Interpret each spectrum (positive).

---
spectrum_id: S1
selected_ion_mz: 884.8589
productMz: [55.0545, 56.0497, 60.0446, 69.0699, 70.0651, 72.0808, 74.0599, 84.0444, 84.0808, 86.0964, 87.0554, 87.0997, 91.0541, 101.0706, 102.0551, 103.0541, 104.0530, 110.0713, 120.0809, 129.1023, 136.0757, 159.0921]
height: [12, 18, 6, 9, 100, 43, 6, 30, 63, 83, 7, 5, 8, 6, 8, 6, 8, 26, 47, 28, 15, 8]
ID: Low-mass fragments fit 159.0921 C10H11N2+, 110.0713 C5H8N3+, 103.0541 C8H7+, 102.0551 C4H8NO2+, 101.0706 C4H9N2O+, 91.0541 C7H7+, 87.0554 C3H7N2O+, 86.0964 C5H12N+, 84.0808 C5H10N+, 84.0444 C4H6NO+, 74.0599 C3H8NO+, 72.0808 C4H10N+, 70.0651 C4H8N+, 69.0699 C5H9+, 60.0446 C2H6NO+, 56.0497 C3H6N+, 55.0545 C4H7+. Possible markers: 110.0713 (histidine immonium), 86.0964 (leucine or isoleucine immonium), 84.0808 (lysine or pipecolate immonium). Formula: undetermined. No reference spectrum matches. Retention 5.2 min.

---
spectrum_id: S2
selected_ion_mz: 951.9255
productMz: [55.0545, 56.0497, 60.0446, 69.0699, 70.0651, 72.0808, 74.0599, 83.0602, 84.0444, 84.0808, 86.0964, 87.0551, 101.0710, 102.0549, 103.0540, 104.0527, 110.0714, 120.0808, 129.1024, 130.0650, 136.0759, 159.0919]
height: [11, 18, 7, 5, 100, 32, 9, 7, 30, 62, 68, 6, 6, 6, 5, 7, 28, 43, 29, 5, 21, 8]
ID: Low-mass fragments fit 159.0919 C10H11N2+, 110.0714 C5H8N3+, 102.0549 C4H8NO2+, 101.0710 C4H9N2O+, 87.0551 C3H7N2O+, 86.0964 C5H12N+, 84.0808 C5H10N+, 84.0444 C4H6NO+, 83.0602 C4H7N2+, 74.0599 C3H8NO+, 72.0808 C4H10N+, 70.0651 C4H8N+, 60.0446 C2H6NO+, 56.0497 C3H6N+, 55.0545 C4H7+. Possible markers: 110.0714 (histidine immonium), 86.0964 (leucine or isoleucine immonium), 84.0808 (lysine or pipecolate immonium). Formula: undetermined. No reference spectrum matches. Retention 5.2 min.

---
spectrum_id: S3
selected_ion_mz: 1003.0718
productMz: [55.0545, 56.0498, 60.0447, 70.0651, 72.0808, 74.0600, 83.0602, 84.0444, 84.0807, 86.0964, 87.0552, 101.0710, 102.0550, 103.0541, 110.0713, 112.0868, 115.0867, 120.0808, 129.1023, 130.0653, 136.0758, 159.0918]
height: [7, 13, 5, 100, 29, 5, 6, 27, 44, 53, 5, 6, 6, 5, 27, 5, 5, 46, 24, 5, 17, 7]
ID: Low-mass fragments fit 159.0918 C10H11N2+, 130.0653 C9H8N+, 110.0713 C5H8N3+, 103.0541 C8H7+, 102.0550 C4H8NO2+, 101.0710 C4H9N2O+, 86.0964 C5H12N+, 84.0807 C5H10N+, 84.0444 C4H6NO+, 83.0602 C4H7N2+, 74.0600 C3H8NO+, 72.0808 C4H10N+, 70.0651 C4H8N+, 60.0447 C2H6NO+, 56.0498 C3H6N+, 55.0545 C4H7+. Possible markers: 110.0713 (histidine immonium), 86.0964 (leucine or isoleucine immonium), 84.0807 (lysine or pipecolate immonium). Formula: undetermined. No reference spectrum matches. Retention 5.2 min.

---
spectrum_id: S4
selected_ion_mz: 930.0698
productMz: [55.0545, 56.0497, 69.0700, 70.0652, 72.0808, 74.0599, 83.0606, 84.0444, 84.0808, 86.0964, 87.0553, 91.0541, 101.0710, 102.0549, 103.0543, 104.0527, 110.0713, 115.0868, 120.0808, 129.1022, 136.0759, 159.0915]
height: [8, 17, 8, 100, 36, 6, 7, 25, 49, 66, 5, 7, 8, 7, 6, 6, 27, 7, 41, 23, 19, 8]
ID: Low-mass fragments fit 159.0915 C10H11N2+, 115.0868 C5H11N2O+, 110.0713 C5H8N3+, 103.0543 C8H7+, 102.0549 C4H8NO2+, 101.0710 C4H9N2O+, 91.0541 C7H7+, 87.0553 C3H7N2O+, 86.0964 C5H12N+, 84.0808 C5H10N+, 84.0444 C4H6NO+, 83.0606 C4H7N2+, 74.0599 C3H8NO+, 72.0808 C4H10N+, 70.0652 C4H8N+, 69.0700 C5H9+, 56.0497 C3H6N+, 55.0545 C4H7+. Possible markers: 110.0713 (histidine immonium), 86.0964 (leucine or isoleucine immonium), 84.0808 (lysine or pipecolate immonium). Formula: undetermined. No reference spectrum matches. Retention 5.2 min.

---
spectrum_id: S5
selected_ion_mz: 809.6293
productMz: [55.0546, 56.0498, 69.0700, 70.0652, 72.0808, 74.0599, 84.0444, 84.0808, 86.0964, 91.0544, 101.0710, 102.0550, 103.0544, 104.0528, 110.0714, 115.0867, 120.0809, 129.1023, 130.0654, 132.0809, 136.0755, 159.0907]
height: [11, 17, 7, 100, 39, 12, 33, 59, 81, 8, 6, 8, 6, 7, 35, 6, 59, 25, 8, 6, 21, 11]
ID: Low-mass fragments fit 132.0809 C9H10N+, 130.0654 C9H8N+, 115.0867 C5H11N2O+, 110.0714 C5H8N3+, 103.0544 C8H7+, 102.0550 C4H8NO2+, 101.0710 C4H9N2O+, 91.0544 C7H7+, 86.0964 C5H12N+, 84.0808 C5H10N+, 84.0444 C4H6NO+, 74.0599 C3H8NO+, 72.0808 C4H10N+, 70.0652 C4H8N+, 69.0700 C5H9+, 56.0498 C3H6N+, 55.0546 C4H7+. Possible markers: 110.0714 (histidine immonium), 86.0964 (leucine or isoleucine immonium), 84.0808 (lysine or pipecolate immonium). Formula: undetermined. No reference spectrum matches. Retention 5.2 min.

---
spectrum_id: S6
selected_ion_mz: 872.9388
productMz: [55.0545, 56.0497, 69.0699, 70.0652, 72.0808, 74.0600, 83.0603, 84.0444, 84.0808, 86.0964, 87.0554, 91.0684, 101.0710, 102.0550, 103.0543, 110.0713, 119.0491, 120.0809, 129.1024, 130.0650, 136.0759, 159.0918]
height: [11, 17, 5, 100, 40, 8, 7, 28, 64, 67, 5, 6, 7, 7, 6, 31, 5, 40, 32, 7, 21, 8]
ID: Low-mass fragments fit 159.0918 C10H11N2+, 130.0650 C9H8N+, 110.0713 C5H8N3+, 103.0543 C8H7+, 102.0550 C4H8NO2+, 101.0710 C4H9N2O+, 87.0554 C3H7N2O+, 86.0964 C5H12N+, 84.0808 C5H10N+, 84.0444 C4H6NO+, 83.0603 C4H7N2+, 74.0600 C3H8NO+, 72.0808 C4H10N+, 70.0652 C4H8N+, 56.0497 C3H6N+, 55.0545 C4H7+. Possible markers: 110.0713 (histidine immonium), 86.0964 (leucine or isoleucine immonium), 84.0808 (lysine or pipecolate immonium). Formula: undetermined. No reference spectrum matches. Retention 5.3 min.

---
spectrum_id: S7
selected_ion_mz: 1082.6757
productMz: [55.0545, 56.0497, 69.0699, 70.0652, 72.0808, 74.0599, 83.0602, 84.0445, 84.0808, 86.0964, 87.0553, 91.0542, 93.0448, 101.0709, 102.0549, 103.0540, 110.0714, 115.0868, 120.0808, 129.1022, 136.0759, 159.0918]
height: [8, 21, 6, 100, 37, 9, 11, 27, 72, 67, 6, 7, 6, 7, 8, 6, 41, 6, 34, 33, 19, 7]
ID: Low-mass fragments fit 159.0918 C10H11N2+, 115.0868 C5H11N2O+, 110.0714 C5H8N3+, 103.0540 C8H7+, 102.0549 C4H8NO2+, 101.0709 C4H9N2O+, 93.0448 C5H5N2+, 91.0542 C7H7+, 87.0553 C3H7N2O+, 86.0964 C5H12N+, 84.0808 C5H10N+, 84.0445 C4H6NO+, 83.0602 C4H7N2+, 74.0599 C3H8NO+, 72.0808 C4H10N+, 70.0652 C4H8N+, 69.0699 C5H9+, 56.0497 C3H6N+, 55.0545 C4H7+. Possible markers: 110.0714 (histidine immonium), 86.0964 (leucine or isoleucine immonium), 84.0808 (lysine or pipecolate immonium). Formula: undetermined. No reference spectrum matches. Retention 5.2 min.

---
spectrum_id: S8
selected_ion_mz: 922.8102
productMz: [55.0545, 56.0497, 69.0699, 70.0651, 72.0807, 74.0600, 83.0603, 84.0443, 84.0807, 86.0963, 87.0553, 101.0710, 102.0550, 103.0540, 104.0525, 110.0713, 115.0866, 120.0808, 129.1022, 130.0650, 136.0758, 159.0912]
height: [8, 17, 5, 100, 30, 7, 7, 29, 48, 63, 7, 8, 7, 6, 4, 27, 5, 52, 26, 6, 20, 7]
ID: Low-mass fragments fit 159.0912 C10H11N2+, 130.0650 C9H8N+, 115.0866 C5H11N2O+, 110.0713 C5H8N3+, 103.0540 C8H7+, 102.0550 C4H8NO2+, 101.0710 C4H9N2O+, 87.0553 C3H7N2O+, 86.0963 C5H12N+, 84.0807 C5H10N+, 84.0443 C4H6NO+, 83.0603 C4H7N2+, 74.0600 C3H8NO+, 72.0807 C4H10N+, 70.0651 C4H8N+, 56.0497 C3H6N+, 55.0545 C4H7+. Possible markers: 110.0713 (histidine immonium), 86.0963 (leucine or isoleucine immonium), 84.0807 (lysine or pipecolate immonium). Formula: undetermined. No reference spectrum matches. Retention 5.2 min.

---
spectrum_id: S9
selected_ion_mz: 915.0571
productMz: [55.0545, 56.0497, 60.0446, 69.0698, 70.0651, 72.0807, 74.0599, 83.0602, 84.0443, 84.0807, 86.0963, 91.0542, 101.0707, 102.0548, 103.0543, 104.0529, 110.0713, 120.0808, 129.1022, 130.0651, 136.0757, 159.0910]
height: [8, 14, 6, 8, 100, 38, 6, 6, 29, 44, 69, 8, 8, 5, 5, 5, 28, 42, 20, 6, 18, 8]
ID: Low-mass fragments fit 159.0910 C10H11N2+, 130.0651 C9H8N+, 110.0713 C5H8N3+, 103.0543 C8H7+, 102.0548 C4H8NO2+, 101.0707 C4H9N2O+, 91.0542 C7H7+, 86.0963 C5H12N+, 84.0807 C5H10N+, 84.0443 C4H6NO+, 83.0602 C4H7N2+, 74.0599 C3H8NO+, 72.0807 C4H10N+, 70.0651 C4H8N+, 69.0698 C5H9+, 60.0446 C2H6NO+, 56.0497 C3H6N+, 55.0545 C4H7+. Possible markers: 110.0713 (histidine immonium), 86.0963 (leucine or isoleucine immonium), 84.0807 (lysine or pipecolate immonium). Formula: undetermined. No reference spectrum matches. Retention 5.2 min.

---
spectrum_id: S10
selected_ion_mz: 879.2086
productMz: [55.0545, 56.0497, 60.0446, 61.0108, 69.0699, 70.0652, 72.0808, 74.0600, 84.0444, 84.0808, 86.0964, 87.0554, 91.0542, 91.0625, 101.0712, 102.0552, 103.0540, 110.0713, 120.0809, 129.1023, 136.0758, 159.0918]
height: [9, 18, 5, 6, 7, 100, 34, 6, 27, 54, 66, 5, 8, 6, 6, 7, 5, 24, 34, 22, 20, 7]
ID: Low-mass fragments fit 159.0918 C10H11N2+, 110.0713 C5H8N3+, 103.0540 C8H7+, 102.0552 C4H8NO2+, 101.0712 C4H9N2O+, 91.0542 C7H7+, 87.0554 C3H7N2O+, 86.0964 C5H12N+, 84.0808 C5H10N+, 84.0444 C4H6NO+, 74.0600 C3H8NO+, 72.0808 C4H10N+, 70.0652 C4H8N+, 69.0699 C5H9+, 60.0446 C2H6NO+, 56.0497 C3H6N+, 55.0545 C4H7+. Possible markers: 110.0713 (histidine immonium), 86.0964 (leucine or isoleucine immonium), 84.0808 (lysine or pipecolate immonium). Formula: undetermined. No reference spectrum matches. Retention 5.2 min.

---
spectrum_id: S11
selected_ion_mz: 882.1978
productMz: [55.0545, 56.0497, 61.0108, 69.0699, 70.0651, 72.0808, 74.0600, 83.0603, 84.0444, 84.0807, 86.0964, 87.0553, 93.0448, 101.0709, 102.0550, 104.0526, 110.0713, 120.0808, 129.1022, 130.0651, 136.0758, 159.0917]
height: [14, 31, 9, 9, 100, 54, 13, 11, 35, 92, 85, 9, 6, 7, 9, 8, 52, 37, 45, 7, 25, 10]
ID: Low-mass fragments fit 159.0917 C10H11N2+, 130.0651 C9H8N+, 110.0713 C5H8N3+, 102.0550 C4H8NO2+, 101.0709 C4H9N2O+, 93.0448 C5H5N2+, 87.0553 C3H7N2O+, 86.0964 C5H12N+, 84.0807 C5H10N+, 84.0444 C4H6NO+, 83.0603 C4H7N2+, 74.0600 C3H8NO+, 72.0808 C4H10N+, 70.0651 C4H8N+, 69.0699 C5H9+, 56.0497 C3H6N+, 55.0545 C4H7+. Possible markers: 110.0713 (histidine immonium), 86.0964 (leucine or isoleucine immonium), 84.0807 (lysine or pipecolate immonium). Formula: undetermined. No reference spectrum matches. Retention 5.2 min.

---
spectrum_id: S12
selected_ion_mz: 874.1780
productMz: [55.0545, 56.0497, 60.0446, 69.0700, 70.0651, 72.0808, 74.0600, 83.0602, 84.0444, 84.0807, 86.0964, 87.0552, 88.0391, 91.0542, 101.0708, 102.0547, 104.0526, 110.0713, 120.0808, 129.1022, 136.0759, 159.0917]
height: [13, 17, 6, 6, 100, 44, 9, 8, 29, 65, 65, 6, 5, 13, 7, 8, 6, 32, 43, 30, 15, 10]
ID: Low-mass fragments fit 159.0917 C10H11N2+, 110.0713 C5H8N3+, 102.0547 C4H8NO2+, 101.0708 C4H9N2O+, 91.0542 C7H7+, 88.0391 C3H6NO2+, 87.0552 C3H7N2O+, 86.0964 C5H12N+, 84.0807 C5H10N+, 84.0444 C4H6NO+, 83.0602 C4H7N2+, 74.0600 C3H8NO+, 72.0808 C4H10N+, 70.0651 C4H8N+, 69.0700 C5H9+, 60.0446 C2H6NO+, 56.0497 C3H6N+, 55.0545 C4H7+. Possible markers: 110.0713 (histidine immonium), 86.0964 (leucine or isoleucine immonium), 84.0807 (lysine or pipecolate immonium). Formula: undetermined. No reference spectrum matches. Retention 5.3 min.

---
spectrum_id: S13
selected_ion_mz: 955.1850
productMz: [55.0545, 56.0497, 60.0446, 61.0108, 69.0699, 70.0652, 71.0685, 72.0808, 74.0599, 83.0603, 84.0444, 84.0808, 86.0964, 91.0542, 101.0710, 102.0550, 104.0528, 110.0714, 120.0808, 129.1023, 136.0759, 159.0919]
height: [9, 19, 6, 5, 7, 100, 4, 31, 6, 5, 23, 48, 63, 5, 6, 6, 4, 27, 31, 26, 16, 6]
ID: Low-mass fragments fit 159.0919 C10H11N2+, 110.0714 C5H8N3+, 102.0550 C4H8NO2+, 101.0710 C4H9N2O+, 91.0542 C7H7+, 86.0964 C5H12N+, 84.0808 C5H10N+, 84.0444 C4H6NO+, 74.0599 C3H8NO+, 72.0808 C4H10N+, 70.0652 C4H8N+, 69.0699 C5H9+, 60.0446 C2H6NO+, 56.0497 C3H6N+, 55.0545 C4H7+. Possible markers: 110.0714 (histidine immonium), 86.0964 (leucine or isoleucine immonium), 84.0808 (lysine or pipecolate immonium). Formula: undetermined. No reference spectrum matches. Retention 5.3 min.

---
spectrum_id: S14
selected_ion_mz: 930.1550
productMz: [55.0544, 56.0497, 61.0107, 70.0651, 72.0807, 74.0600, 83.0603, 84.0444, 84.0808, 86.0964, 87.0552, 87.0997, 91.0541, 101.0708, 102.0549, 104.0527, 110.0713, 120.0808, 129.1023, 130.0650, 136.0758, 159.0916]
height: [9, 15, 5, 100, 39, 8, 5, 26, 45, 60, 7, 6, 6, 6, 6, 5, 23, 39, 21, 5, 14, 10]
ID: Low-mass fragments fit 159.0916 C10H11N2+, 130.0650 C9H8N+, 110.0713 C5H8N3+, 102.0549 C4H8NO2+, 101.0708 C4H9N2O+, 91.0541 C7H7+, 87.0552 C3H7N2O+, 86.0964 C5H12N+, 84.0808 C5H10N+, 84.0444 C4H6NO+, 74.0600 C3H8NO+, 72.0807 C4H10N+, 70.0651 C4H8N+, 56.0497 C3H6N+, 55.0544 C4H7+. Possible markers: 110.0713 (histidine immonium), 86.0964 (leucine or isoleucine immonium), 84.0808 (lysine or pipecolate immonium). Formula: undetermined. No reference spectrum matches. Retention 5.3 min.

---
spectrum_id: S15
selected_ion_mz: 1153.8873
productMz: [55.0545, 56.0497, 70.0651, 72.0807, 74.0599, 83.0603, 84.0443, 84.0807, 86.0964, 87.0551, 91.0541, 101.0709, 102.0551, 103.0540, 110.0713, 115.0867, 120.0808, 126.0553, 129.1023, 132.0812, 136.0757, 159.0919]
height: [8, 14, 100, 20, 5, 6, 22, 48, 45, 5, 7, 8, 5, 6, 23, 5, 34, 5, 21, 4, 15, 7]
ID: Low-mass fragments fit 159.0919 C10H11N2+, 110.0713 C5H8N3+, 103.0540 C8H7+, 101.0709 C4H9N2O+, 91.0541 C7H7+, 86.0964 C5H12N+, 84.0807 C5H10N+, 84.0443 C4H6NO+, 83.0603 C4H7N2+, 72.0807 C4H10N+, 70.0651 C4H8N+, 56.0497 C3H6N+, 55.0545 C4H7+. Possible markers: 110.0713 (histidine immonium), 86.0964 (leucine or isoleucine immonium), 84.0807 (lysine or pipecolate immonium). Formula: undetermined. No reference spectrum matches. Retention 5.2 min.

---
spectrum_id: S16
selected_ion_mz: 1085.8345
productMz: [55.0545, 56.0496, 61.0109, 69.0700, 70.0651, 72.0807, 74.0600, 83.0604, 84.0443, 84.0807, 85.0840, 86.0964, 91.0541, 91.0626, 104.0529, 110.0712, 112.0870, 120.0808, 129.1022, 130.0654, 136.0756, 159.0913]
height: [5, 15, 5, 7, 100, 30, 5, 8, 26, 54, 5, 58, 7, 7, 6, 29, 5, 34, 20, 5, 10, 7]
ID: Low-mass fragments fit 159.0913 C10H11N2+, 110.0712 C5H8N3+, 91.0541 C7H7+, 86.0964 C5H12N+, 84.0807 C5H10N+, 84.0443 C4H6NO+, 83.0604 C4H7N2+, 72.0807 C4H10N+, 70.0651 C4H8N+, 69.0700 C5H9+, 56.0496 C3H6N+. Possible markers: 110.0712 (histidine immonium), 86.0964 (leucine or isoleucine immonium), 84.0807 (lysine or pipecolate immonium). Formula: undetermined. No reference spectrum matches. Retention 5.2 min.

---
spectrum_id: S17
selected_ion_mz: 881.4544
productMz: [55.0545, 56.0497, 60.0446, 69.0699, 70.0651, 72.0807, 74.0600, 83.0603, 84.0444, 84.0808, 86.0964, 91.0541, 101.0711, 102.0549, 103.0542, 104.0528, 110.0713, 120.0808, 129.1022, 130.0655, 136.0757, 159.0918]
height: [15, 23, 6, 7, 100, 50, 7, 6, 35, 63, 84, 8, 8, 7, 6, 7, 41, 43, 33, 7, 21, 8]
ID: Low-mass fragments fit 159.0918 C10H11N2+, 130.0655 C9H8N+, 110.0713 C5H8N3+, 103.0542 C8H7+, 102.0549 C4H8NO2+, 101.0711 C4H9N2O+, 91.0541 C7H7+, 86.0964 C5H12N+, 84.0808 C5H10N+, 84.0444 C4H6NO+, 83.0603 C4H7N2+, 74.0600 C3H8NO+, 72.0807 C4H10N+, 70.0651 C4H8N+, 69.0699 C5H9+, 60.0446 C2H6NO+, 56.0497 C3H6N+, 55.0545 C4H7+. Possible markers: 110.0713 (histidine immonium), 86.0964 (leucine or isoleucine immonium), 84.0808 (lysine or pipecolate immonium). Formula: undetermined. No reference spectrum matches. Retention 5.2 min.

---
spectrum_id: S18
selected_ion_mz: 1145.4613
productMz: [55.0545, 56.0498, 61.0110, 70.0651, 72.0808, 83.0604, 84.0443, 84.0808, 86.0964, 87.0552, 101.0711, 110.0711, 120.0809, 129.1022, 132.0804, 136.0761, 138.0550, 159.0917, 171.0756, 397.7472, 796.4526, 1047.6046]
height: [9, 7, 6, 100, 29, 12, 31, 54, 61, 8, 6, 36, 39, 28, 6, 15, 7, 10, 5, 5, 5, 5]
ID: Low-mass fragments fit 159.0917 C10H11N2+, 138.0550 C7H8NO2+, 132.0804 C9H10N+, 110.0711 C5H8N3+, 101.0711 C4H9N2O+, 87.0552 C3H7N2O+, 86.0964 C5H12N+, 84.0808 C5H10N+, 84.0443 C4H6NO+, 83.0604 C4H7N2+, 72.0808 C4H10N+, 70.0651 C4H8N+, 56.0498 C3H6N+, 55.0545 C4H7+. Possible markers: 110.0711 (histidine immonium), 86.0964 (leucine or isoleucine immonium), 84.0808 (lysine or pipecolate immonium). Formula: undetermined. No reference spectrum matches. Retention 5.2 min.

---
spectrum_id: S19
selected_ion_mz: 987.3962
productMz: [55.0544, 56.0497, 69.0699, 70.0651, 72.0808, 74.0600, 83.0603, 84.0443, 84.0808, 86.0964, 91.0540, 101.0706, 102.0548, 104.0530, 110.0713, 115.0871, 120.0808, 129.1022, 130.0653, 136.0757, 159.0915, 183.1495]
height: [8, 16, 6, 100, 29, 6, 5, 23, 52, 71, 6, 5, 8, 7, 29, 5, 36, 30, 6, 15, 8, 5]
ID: Low-mass fragments fit 159.0915 C10H11N2+, 130.0653 C9H8N+, 115.0871 C5H11N2O+, 110.0713 C5H8N3+, 102.0548 C4H8NO2+, 101.0706 C4H9N2O+, 91.0540 C7H7+, 86.0964 C5H12N+, 84.0808 C5H10N+, 84.0443 C4H6NO+, 83.0603 C4H7N2+, 74.0600 C3H8NO+, 72.0808 C4H10N+, 70.0651 C4H8N+, 69.0699 C5H9+, 56.0497 C3H6N+, 55.0544 C4H7+. Possible markers: 110.0713 (histidine immonium), 86.0964 (leucine or isoleucine immonium), 84.0808 (lysine or pipecolate immonium). Formula: undetermined. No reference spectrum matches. Retention 5.2 min.

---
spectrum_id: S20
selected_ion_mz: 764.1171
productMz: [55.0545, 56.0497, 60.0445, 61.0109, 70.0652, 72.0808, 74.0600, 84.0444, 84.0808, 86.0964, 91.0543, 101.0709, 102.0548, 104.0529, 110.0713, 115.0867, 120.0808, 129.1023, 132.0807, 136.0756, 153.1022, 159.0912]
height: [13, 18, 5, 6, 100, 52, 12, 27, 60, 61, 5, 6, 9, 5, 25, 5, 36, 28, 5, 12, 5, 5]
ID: Low-mass fragments fit 159.0912 C10H11N2+, 115.0867 C5H11N2O+, 110.0713 C5H8N3+, 102.0548 C4H8NO2+, 101.0709 C4H9N2O+, 86.0964 C5H12N+, 84.0808 C5H10N+, 84.0444 C4H6NO+, 74.0600 C3H8NO+, 72.0808 C4H10N+, 70.0652 C4H8N+, 60.0445 C2H6NO+, 56.0497 C3H6N+, 55.0545 C4H7+. Possible markers: 110.0713 (histidine immonium), 86.0964 (leucine or isoleucine immonium), 84.0808 (lysine or pipecolate immonium). Formula: undetermined. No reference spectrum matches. Retention 5.2 min.

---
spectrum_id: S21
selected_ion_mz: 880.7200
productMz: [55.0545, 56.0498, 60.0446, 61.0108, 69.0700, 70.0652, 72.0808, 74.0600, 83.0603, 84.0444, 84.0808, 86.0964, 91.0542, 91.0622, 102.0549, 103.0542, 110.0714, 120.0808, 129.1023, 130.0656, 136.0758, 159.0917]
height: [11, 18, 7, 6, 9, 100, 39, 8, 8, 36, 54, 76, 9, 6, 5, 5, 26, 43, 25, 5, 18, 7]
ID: Low-mass fragments fit 159.0917 C10H11N2+, 130.0656 C9H8N+, 110.0714 C5H8N3+, 103.0542 C8H7+, 102.0549 C4H8NO2+, 91.0542 C7H7+, 86.0964 C5H12N+, 84.0808 C5H10N+, 84.0444 C4H6NO+, 83.0603 C4H7N2+, 74.0600 C3H8NO+, 72.0808 C4H10N+, 70.0652 C4H8N+, 69.0700 C5H9+, 60.0446 C2H6NO+, 56.0498 C3H6N+, 55.0545 C4H7+. Possible markers: 110.0714 (histidine immonium), 86.0964 (leucine or isoleucine immonium), 84.0808 (lysine or pipecolate immonium). Formula: undetermined. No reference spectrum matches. Retention 5.2 min.

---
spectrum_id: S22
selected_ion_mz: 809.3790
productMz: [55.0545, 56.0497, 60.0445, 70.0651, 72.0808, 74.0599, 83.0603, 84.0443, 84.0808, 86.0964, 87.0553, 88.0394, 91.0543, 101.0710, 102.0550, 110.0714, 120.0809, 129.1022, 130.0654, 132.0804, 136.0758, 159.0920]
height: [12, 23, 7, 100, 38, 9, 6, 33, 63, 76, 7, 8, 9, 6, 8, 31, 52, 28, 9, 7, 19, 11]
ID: Low-mass fragments fit 159.0920 C10H11N2+, 132.0804 C9H10N+, 130.0654 C9H8N+, 110.0714 C5H8N3+, 102.0550 C4H8NO2+, 101.0710 C4H9N2O+, 91.0543 C7H7+, 88.0394 C3H6NO2+, 87.0553 C3H7N2O+, 86.0964 C5H12N+, 84.0808 C5H10N+, 84.0443 C4H6NO+, 83.0603 C4H7N2+, 74.0599 C3H8NO+, 72.0808 C4H10N+, 70.0651 C4H8N+, 60.0445 C2H6NO+, 56.0497 C3H6N+, 55.0545 C4H7+. Possible markers: 110.0714 (histidine immonium), 86.0964 (leucine or isoleucine immonium), 84.0808 (lysine or pipecolate immonium). Formula: undetermined. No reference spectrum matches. Retention 5.2 min.

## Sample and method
Organism: Mus musculus
MS platform: Q Exactive
Study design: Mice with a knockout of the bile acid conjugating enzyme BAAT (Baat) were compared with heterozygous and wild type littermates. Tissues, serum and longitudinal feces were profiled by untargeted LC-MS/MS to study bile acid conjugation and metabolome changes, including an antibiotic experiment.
Material: liver
Extract: 70% methanol
Data set: BAAT knockout mouse metabolome
